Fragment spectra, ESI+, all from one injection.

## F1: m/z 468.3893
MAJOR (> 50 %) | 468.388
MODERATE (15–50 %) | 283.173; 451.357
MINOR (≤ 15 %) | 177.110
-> Tentative composition C24H54NO7+. A better scan would help confirm this. tR 2.4 min.

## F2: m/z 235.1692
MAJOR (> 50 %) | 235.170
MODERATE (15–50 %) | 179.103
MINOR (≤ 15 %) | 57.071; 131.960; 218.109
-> Ion C15H23O2+, likely [M+H]+ of C15H22O2; structure open. tR 2.6 min.

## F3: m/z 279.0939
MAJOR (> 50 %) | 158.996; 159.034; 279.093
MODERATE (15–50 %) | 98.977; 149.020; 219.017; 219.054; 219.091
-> Reads as metal adduct ion. tR 2.7 min.

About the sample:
Organism: Rattus norvegicus
Study design: Rats selectively bred for low (LCR) or high (HCR) running capacity were sampled at rest or after 10 minutes of exercise. Mitochondria isolated from gastrocnemius muscle were profiled by lipidomics-style LC-MS. The design compares exercise versus rest and the two lines.
Material: lipid standards
Method: positive mode
Run type: standard
Dataset: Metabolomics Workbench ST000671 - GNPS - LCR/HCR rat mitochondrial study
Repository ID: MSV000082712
